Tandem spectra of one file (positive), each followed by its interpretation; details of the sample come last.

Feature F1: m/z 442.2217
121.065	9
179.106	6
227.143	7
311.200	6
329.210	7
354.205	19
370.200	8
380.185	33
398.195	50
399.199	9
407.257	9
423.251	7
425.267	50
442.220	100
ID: Likely formula C25H31NO6 ([M+H]+, ion C25H32NO6+). A better scan would help confirm this. Retention 247 s.

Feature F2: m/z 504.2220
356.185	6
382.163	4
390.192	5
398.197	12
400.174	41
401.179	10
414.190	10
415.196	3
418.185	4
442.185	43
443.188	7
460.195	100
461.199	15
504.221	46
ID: Best ion formula, uncertain: C26H34NO9+. A better scan would help confirm this. Retention 212 s.

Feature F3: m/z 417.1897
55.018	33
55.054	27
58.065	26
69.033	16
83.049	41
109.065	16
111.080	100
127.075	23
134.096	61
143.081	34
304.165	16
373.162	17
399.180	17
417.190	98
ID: Losses from the precursor: H2O to 399.180. Likely formula C23H28O7 ([M+H]+, ion C23H29O7+). Retention 282 s.

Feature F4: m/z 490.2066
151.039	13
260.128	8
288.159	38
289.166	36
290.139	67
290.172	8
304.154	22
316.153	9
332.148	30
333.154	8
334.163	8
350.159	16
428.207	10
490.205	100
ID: Formula candidates: C25H32NO9+ (94% of fragment height); C26H36NO4S2+ (97% of fragment height). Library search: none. Retention 206 s.

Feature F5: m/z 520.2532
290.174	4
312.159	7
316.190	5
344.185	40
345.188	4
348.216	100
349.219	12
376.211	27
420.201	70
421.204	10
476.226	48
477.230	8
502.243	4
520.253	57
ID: Best ion formula, uncertain: C27H38NO9+. Another ion of the same compound would help confirm this. Retention 274 s.

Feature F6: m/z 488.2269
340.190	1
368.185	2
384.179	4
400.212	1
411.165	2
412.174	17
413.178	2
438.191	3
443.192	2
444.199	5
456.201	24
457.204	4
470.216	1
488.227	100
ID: Losses from the precursor: CH4O to 456.201. Best ion formula, uncertain: C26H34NO8+. Retention 257 s.

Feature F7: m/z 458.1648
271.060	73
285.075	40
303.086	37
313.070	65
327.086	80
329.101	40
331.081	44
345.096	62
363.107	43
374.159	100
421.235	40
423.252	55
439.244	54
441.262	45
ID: Best ion formula, uncertain: C20H28NO11+. Retention 241 s.

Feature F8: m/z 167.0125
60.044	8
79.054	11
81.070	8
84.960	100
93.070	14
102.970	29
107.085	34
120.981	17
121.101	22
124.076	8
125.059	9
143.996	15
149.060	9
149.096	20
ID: Likely inorganic or metal-containing ion. A better scan would help confirm this. Retention 220 s.

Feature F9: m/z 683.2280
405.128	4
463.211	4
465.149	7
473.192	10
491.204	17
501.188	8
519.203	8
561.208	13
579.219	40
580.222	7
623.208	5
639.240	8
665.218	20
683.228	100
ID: Losses from the precursor: H2O to 665.218, CO2 to 639.240, C2H4O2 to 623.208. Best ion formula, uncertain: C33H40NaO14+. Retention 284 s.

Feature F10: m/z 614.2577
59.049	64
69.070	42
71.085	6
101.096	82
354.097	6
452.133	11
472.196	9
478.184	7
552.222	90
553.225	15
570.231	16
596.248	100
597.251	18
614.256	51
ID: Losses from the precursor: H2O to 596.248. Low-mass fragments fit 101.096 C6H13O+, 71.085 C5H11+, 69.070 C5H9+, 59.049 C3H7O+. Formula candidates: C32H40NO11+ (88% of fragment height). The first would be C32H39NO11 as [M+H]+. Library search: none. Retention 247 s.

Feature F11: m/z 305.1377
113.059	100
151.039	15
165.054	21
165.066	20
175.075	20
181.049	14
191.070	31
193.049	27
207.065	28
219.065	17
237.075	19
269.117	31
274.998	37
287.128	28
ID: Losses from the precursor: H2O to 287.128, 2 H2O to 269.117, C5H8 to 237.075. Likely formula C17H20O5 ([M+H]+, ion C17H21O5+). Retention 216 s.

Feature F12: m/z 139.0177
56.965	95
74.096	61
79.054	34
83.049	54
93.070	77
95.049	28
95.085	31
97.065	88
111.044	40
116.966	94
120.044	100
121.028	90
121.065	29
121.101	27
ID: No confident formula. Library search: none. Retention 211 s.

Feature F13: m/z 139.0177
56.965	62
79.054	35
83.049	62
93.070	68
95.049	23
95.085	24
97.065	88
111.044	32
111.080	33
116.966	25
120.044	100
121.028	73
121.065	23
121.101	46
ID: Reads as calcium adduct ion (CaC4H7N2O+). A better scan would help confirm this. Retention 283 s.

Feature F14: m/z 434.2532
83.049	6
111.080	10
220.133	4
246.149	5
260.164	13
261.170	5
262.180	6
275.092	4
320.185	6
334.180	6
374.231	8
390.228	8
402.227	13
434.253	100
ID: Losses from the precursor: CH4O to 402.227, C2H4O2 to 374.231. Best ion formula, uncertain: C24H36NO6+. Retention 253 s.

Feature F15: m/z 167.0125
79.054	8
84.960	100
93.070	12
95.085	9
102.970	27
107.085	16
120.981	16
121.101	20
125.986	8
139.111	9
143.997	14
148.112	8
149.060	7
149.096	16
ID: Likely inorganic or metal-containing ion. A better scan would help confirm this. Retention 233 s.

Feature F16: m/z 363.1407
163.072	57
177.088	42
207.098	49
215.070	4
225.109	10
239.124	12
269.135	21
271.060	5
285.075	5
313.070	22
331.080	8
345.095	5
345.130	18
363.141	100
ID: Losses from the precursor: H2O to 345.130. Likely formula C17H24O7 ([M+Na]+, ion C17H24NaO7+). Retention 235 s.

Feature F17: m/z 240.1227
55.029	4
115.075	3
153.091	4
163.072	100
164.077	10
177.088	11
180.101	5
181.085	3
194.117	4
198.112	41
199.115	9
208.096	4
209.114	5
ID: Losses from the precursor: C2H2O to 198.112. Likely formula C12H17NO4 ([M+H]+, ion C12H18NO4+). Some main peaks are unassigned, so the spectrum may be mixed. Retention 225 s.

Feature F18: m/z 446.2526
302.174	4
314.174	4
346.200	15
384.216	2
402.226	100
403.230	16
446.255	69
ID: Likely formula C25H35NO6 ([M+H]+, ion C25H36NO6+). A better scan would help confirm this. Retention 243 s.

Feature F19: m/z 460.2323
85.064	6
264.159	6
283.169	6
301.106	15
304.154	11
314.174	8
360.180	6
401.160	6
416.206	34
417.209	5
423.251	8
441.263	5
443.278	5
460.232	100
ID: Losses from the precursor: C3H9N to 401.160, C6H10O4 to 314.174. Best ion formula, uncertain: C25H34NO7+. Retention 254 s.

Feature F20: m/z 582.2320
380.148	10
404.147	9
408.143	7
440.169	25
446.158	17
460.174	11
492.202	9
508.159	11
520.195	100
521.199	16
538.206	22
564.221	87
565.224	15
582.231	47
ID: Losses from the precursor: H2O to 564.221. Best ion formula, uncertain: C31H36NO10+. Retention 257 s.

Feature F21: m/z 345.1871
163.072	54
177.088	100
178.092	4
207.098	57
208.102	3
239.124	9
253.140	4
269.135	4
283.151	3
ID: Best ion formula, uncertain: C15H30NaO7+. Another ion of the same compound would help confirm this. Retention 228 s.

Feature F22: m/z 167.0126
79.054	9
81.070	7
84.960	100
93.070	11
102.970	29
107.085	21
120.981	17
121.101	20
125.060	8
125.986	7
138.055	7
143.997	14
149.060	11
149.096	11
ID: Reads as calcium adduct ion (CaC5H7N2O2+). A better scan would help confirm this. Retention 244 s.

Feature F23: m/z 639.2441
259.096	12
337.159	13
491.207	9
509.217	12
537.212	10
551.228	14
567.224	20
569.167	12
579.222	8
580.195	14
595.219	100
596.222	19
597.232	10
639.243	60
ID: Best ion formula, uncertain: C34H39O12+. A better scan would help confirm this. Retention 282 s.

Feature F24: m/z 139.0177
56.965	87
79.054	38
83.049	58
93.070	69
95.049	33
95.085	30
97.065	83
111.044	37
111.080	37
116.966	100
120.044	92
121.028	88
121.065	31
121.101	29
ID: No confident formula. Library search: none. Retention 224 s.

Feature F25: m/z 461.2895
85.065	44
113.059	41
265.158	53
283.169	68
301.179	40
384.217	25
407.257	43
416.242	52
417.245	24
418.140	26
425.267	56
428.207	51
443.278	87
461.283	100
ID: Losses from the precursor: 2 H2O to 425.267, 3 H2O to 407.257. Low-mass fragments fit 113.059 C6H9O2+, 85.065 C5H9O+. Formula candidates: C28H37N4O2+ (67% of fragment height). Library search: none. Retention 280 s.

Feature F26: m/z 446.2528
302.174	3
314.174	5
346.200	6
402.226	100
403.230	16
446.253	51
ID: Best ion formula, uncertain: C25H36NO6+. A better scan would help confirm this. Retention 254 s.

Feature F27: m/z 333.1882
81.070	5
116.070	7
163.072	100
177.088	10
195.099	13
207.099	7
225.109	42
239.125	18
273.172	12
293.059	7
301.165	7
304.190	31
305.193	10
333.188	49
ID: Best ion formula, uncertain: C19H26NO4+. The selected precursor is its M+1 isotope peak. Retention 218 s.

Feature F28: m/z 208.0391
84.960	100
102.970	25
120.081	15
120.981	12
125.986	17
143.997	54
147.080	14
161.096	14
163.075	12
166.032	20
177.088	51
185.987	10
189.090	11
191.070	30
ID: No confident formula. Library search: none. Retention 205 s.

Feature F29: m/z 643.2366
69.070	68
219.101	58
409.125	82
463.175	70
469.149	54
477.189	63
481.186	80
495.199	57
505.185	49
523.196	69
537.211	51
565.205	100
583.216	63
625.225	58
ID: Losses from the precursor: H2O to 625.225, C2H4O2 to 583.216, C6H10O5 to 481.186, C6H12O6 to 463.175. Likely formula C33H38O13 ([M+H]+, ion C33H39O13+). Retention 238 s.

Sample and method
Organism: Alternaria
Instrument: Q Exactive
Run details: time: 3 weeks; extract: ethyl acetate; material: fungal culture extract; method: C18 reverse phase, positive ESI, Q Exactive
Study: Chemical and Genetic Fungal Diversity
Keywords: LCMS, ALTERNARIA
